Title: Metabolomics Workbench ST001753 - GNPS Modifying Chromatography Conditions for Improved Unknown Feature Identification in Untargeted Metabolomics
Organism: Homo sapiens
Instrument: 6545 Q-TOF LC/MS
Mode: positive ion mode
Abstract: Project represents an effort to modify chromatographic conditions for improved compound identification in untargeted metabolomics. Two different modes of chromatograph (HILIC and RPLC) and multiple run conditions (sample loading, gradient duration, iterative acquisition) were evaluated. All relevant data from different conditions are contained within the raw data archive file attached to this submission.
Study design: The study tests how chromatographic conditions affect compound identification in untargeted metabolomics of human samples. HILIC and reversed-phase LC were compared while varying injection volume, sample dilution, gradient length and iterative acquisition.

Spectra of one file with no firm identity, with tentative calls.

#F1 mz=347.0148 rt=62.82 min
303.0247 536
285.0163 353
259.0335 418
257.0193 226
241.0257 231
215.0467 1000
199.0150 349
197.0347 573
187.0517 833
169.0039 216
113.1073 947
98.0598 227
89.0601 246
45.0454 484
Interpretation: Mass differences fit CO2 to 303.0247. Fragments with one fitting formula: 113.1073 C6H13N2+, 89.0601 C4H9O2+. Possible markers: 89.0601 (polyethylene glycol unit).

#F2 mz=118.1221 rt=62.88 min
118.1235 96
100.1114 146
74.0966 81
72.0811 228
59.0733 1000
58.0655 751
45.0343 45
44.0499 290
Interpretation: Likely N,N-Diethylethanolamine, CCN(CC)CCO (C6H15NO, [M+H]+). Class: Organonitrogen compounds. Estimated probability 0.80.
Possible structures for C6H15NO [M+H]+ (probability): N,N-Diethylethanolamine, CCN(CC)CCO, p=0.80; not listed, p=0.20
Fragment ions: 44.0499 = C2H6N+ (loss of C4H10O); 45.0343 = C2H5O+ (loss of C4H11N); 58.0655 = C3H8N+ (loss of C3H8O); 72.0811 = C4H10N+ (loss of C2H6O); 74.0966 = C4H12N+ (loss of C2H4O); 100.1114 = C6H14N+ (loss of H2O); 118.1235 = C6H16NO+ (precursor)

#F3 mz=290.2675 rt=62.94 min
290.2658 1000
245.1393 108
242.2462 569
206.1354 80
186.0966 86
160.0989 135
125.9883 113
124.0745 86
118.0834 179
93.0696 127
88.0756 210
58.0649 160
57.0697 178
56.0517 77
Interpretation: Tentative composition C16H36NO3+. Estimated probability 0.61.
Fragment ions: 57.0697 = C4H9+; 58.0649 = C3H8N+; 88.0756 = C4H10NO+; 93.0696 = C7H9+; 242.2462 = C15H32NO+ (loss of CH4O2); 290.2658 = C16H36NO3+ (precursor)

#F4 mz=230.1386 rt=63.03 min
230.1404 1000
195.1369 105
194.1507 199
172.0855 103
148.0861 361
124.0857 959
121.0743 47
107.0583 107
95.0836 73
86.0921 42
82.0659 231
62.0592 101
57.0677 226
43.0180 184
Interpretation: The ion is C12H16N5+. Class: Diazines. This scan alone may not settle the call. Estimated probability 0.92.
Fragment ions: 82.0659 = C5H8N+; 121.0743 = C7H9N2+; 124.0857 = C6H10N3+; 148.0861 = C8H10N3+ (loss of C4H6N2); 172.0855 = C10H10N3+ (loss of C2H6N2); 230.1404 = C12H16N5+ (precursor)

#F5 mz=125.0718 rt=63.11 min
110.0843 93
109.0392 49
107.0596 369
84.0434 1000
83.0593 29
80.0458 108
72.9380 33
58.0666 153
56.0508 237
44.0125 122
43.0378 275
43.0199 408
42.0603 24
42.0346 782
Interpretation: Tentative composition C6H9N2O+. The call may need more than this one scan. Estimated probability 0.57.
Fragment ions: 42.0346 = C2H4N+ (loss of C4H5NO); 44.0125 = CH2NO+ (loss of C5H7N); 56.0508 = C3H6N+ (loss of C3H3NO); 58.0666 = C3H8N+ (loss of C3HNO); 84.0434 = C4H6NO+ (loss of C2H3N); 107.0596 = C6H7N2+ (loss of H2O); 109.0392 = C5H5N2O+ (loss of CH4)

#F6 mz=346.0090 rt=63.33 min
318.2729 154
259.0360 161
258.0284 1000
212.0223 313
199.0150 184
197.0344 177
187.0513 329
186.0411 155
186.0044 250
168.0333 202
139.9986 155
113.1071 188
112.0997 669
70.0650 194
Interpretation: Fragments with one fitting formula: 113.1071 C6H13N2+, 70.0650 C4H8N+. Possible markers: 70.0650 (proline immonium).

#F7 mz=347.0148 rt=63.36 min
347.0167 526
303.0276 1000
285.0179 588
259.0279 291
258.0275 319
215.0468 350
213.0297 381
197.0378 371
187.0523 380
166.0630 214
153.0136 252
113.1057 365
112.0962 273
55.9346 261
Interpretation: Likely O=C(O)c1cnn(-c2nc3cc(OC(F)(F)F)c(Cl)cc3[nH]2)c1 (C12H6ClF3N4O3, [M+H]+). Estimated probability 0.83.
Possible structures for C12H6ClF3N4O3 [M+H]+ (probability): O=C(O)c1cnn(-c2nc3cc(OC(F)(F)F)c(Cl)cc3[nH]2)c1, p=0.83; not listed, p=0.17
Fragment ions: 215.0468 = C11H7N2O3+; 285.0179 = C10H7ClFN4O3+ (loss of C2F2); 303.0276 = C11H7ClF3N4O+ (loss of CO2); 347.0167 = C12H7ClF3N4O3+ (precursor)

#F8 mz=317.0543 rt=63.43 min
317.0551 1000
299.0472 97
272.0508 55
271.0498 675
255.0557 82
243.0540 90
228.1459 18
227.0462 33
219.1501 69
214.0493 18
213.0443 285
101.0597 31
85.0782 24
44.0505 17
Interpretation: Mass differences fit CH2O2 to 271.0498, C2H2O3 to 243.0540. Formula candidates: C15H10FN2O5+ (score 0.63, explains 78%); C10H13N4O6S+ (score 0.23, explains 78%); C13H14N2NaO4S+ (score 0.11, explains 78%). The first would be C15H9FN2O5 as [M+H]+. Under C15H10FN2O5+: assigned ions: 299.0472 C15H8FN2O4+, 271.0498 C14H8FN2O3+, 255.0557 C14H8FN2O2+, 213.0443 C12H6FN2O+.

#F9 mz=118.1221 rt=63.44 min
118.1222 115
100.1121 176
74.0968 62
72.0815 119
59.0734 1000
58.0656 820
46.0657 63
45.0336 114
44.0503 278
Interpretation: Likely N,N-Diethylethanolamine, CCN(CC)CCO (C6H15NO, [M+H]+). Class: Organonitrogen compounds. Estimated probability 0.80.
Possible structures for C6H15NO [M+H]+ (probability): N,N-Diethylethanolamine, CCN(CC)CCO, p=0.80; not listed, p=0.20
Fragment ions: 44.0503 = C2H6N+ (loss of C4H10O); 45.0336 = C2H5O+ (loss of C4H11N); 46.0657 = C2H8N+ (loss of C4H8O); 58.0656 = C3H8N+ (loss of C3H8O); 72.0815 = C4H10N+ (loss of C2H6O); 74.0968 = C4H12N+ (loss of C2H4O); 100.1121 = C6H14N+ (loss of H2O); 118.1222 = C6H16NO+ (precursor)

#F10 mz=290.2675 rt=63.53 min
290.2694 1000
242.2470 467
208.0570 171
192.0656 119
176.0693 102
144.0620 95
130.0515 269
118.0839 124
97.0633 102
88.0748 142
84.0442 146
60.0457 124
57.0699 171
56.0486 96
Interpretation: Tentative composition C16H36NO3+. Estimated probability 0.68.
Possible structures (probability): hydroxyhexadecanoate, CCCCCCCCCCCCCCC(O)C(=O)O as [M+NH4]+, p=0.07; N,N-bis(2-hydroxyethyl)dodecan-1-amine oxide, CCCCCCCCCCCC[N+]([O-])(CCO)CCO as [M+H]+, p=0.05; not listed, p=0.88
Fragment ions: 56.0486 = C3H6N+; 57.0699 = C4H9+; 60.0457 = C2H6NO+; 84.0442 = C4H6NO+; 88.0748 = C4H10NO+; 97.0633 = C6H9O+; 242.2470 = C15H32NO+ (loss of CH4O2); 290.2694 = C16H36NO3+ (precursor)

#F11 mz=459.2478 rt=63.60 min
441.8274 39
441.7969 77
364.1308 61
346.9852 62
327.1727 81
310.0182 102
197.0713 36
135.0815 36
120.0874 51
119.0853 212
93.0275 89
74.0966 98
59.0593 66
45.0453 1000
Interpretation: Fragments with one fitting formula: 74.0966 C4H12N+, 59.0593 C2H7N2+. Formula candidates: C25H35N2O6+ (score 0.18, explains 56%).

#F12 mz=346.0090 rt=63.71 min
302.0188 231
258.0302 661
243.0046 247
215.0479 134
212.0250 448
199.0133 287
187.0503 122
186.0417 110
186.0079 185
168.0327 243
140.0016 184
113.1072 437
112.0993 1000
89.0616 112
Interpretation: Mass differences fit CO2 to 302.0188. Fragments with one fitting formula: 113.1072 C6H13N2+.

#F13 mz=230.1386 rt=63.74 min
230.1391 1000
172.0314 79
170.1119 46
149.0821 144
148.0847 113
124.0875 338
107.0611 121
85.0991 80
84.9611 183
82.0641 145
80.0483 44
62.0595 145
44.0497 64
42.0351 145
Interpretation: Tentative composition C12H16N5+. Estimated probability 0.52.
Fragment ions: 42.0351 = C2H4N+; 44.0497 = C2H6N+; 80.0483 = C5H6N+; 82.0641 = C5H8N+; 107.0611 = C6H7N2+; 124.0875 = C6H10N3+; 149.0821 = C7H9N4+ (loss of C5H7N); 230.1391 = C12H16N5+ (precursor)

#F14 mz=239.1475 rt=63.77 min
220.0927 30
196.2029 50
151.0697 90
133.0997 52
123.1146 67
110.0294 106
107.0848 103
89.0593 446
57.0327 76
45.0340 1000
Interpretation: Formula candidates: C10H23O6+ (score 0.64, explains 56%). The first would be C10H22O6 as [M+H]+. Under C10H23O6+: peaks explained: 107.0848 C8H11+, 89.0593 C4H9O2+, 57.0327 C3H5O+, 45.0340 C2H5O+.

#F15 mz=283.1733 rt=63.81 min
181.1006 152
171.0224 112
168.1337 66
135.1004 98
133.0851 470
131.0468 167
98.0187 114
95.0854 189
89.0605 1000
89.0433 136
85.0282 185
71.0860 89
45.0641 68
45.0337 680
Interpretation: Likely Hexaethylene glycol, OCCOCCOCCOCCOCCOCCO (C12H26O7, [M+H]+). Class: Organooxygen compounds. This scan alone may not settle the call. Estimated probability 0.89.
Possible structures for C12H26O7 [M+H]+ (probability): Hexaethylene glycol, OCCOCCOCCOCCOCCOCCO, p=0.89; not listed, p=0.11
Fragment ions: 45.0337 = C2H5O+; 71.0860 = C5H11+; 85.0282 = C4H5O2+; 89.0605 = C4H9O2+ from *CCOCCO; 95.0854 = C7H11+; 133.0851 = C6H13O3+ from *CCOCCOCCO; 135.1004 = C6H15O3+ from *CCOCCOCCO
